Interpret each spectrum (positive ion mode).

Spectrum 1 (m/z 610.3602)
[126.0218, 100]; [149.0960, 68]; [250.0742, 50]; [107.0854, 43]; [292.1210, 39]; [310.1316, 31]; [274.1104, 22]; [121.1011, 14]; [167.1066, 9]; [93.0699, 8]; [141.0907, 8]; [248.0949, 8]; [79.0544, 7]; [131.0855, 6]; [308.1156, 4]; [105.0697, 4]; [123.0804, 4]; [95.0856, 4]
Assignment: By mass alone: 149.0960 C10H13O+, 141.0907 C8H13O2+, 131.0855 C10H11+, 107.0854 C8H11+, 93.0699 C7H9+, 79.0544 C6H7+. Candidate ion formulas, none certain: C29H56NO10S+, score 0.39. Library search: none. Elutes at 5.4 min.

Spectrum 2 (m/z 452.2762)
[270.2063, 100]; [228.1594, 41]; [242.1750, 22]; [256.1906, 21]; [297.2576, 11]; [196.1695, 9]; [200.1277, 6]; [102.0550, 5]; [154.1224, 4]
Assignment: By mass alone: 102.0550 C4H8NO2+. Candidate ion formulas, none certain: C21H43NO7P+, score 0.36; C23H38N3O6+, score 0.14. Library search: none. Elutes at 5.5 min.

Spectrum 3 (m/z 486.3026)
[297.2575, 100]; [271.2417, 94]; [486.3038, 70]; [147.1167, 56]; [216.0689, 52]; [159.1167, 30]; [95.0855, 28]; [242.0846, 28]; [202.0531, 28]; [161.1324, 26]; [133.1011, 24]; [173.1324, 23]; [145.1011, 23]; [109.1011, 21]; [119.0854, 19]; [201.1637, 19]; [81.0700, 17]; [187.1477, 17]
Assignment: By mass alone: 173.1324 C13H17+, 161.1324 C12H17+, 159.1167 C12H15+, 147.1167 C11H15+, 145.1011 C11H13+, 119.0854 C9H11+, 109.1011 C8H13+, 95.0855 C7H11+, 81.0700 C6H9+. Candidate ion formulas, none certain: C29H44NO3S+, score 0.19. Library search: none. Elutes at 5.5 min.

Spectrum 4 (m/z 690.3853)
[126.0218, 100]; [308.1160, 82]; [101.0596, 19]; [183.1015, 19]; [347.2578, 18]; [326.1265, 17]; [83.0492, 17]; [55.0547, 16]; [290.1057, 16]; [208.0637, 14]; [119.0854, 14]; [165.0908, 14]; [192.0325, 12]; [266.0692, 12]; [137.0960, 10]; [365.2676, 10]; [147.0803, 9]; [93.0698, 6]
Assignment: By mass alone: 137.0960 C9H13O+, 119.0854 C9H11+, 101.0596 C5H9O2+, 93.0698 C7H9+, 83.0492 C5H7O+, 55.0547 C4H7+. No formula scored well. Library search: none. Elutes at 5.5 min.

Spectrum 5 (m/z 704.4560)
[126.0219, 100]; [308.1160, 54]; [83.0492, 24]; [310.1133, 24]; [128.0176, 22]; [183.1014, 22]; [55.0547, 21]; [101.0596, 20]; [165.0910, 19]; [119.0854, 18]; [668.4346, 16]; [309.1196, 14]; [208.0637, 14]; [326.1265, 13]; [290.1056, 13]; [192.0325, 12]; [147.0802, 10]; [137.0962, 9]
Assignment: Neutral losses: 2 H2O to 668.4346. By mass alone: 137.0962 C9H13O+, 119.0854 C9H11+, 101.0596 C5H9O2+, 83.0492 C5H7O+, 55.0547 C4H7+. No formula scored well. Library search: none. Elutes at 5.6 min.

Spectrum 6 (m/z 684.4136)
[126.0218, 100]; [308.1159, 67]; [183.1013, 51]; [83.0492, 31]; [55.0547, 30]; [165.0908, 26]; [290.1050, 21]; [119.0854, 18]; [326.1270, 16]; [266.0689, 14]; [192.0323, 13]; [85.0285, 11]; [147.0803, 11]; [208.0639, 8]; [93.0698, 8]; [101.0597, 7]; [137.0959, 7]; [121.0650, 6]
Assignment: By mass alone: 137.0959 C9H13O+, 121.0650 C8H9O+, 119.0854 C9H11+, 101.0597 C5H9O2+, 93.0698 C7H9+, 85.0285 C4H5O2+, 83.0492 C5H7O+, 55.0547 C4H7+. No formula scored well. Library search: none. Elutes at 5.6 min.

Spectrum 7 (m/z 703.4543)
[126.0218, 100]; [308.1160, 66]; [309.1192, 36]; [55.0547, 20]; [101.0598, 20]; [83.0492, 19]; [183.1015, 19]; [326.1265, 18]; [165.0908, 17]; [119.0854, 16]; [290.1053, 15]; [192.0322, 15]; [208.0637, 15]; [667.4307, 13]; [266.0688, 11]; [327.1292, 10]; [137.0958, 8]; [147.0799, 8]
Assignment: By mass alone: 137.0958 C9H13O+, 119.0854 C9H11+, 101.0598 C5H9O2+, 83.0492 C5H7O+, 55.0547 C4H7+. No formula scored well. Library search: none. Elutes at 5.6 min.

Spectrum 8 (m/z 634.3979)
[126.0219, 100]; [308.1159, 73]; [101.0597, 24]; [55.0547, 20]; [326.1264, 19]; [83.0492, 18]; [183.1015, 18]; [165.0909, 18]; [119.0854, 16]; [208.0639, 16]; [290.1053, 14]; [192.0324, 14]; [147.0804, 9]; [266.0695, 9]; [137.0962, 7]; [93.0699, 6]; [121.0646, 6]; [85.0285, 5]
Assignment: By mass alone: 137.0962 C9H13O+, 121.0646 C8H9O+, 119.0854 C9H11+, 101.0597 C5H9O2+, 93.0699 C7H9+, 83.0492 C5H7O+, 55.0547 C4H7+. No formula scored well. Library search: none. Elutes at 5.8 min.

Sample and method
Source given for the study: environmental samples
Mass spectrometer: Q Exactive
Run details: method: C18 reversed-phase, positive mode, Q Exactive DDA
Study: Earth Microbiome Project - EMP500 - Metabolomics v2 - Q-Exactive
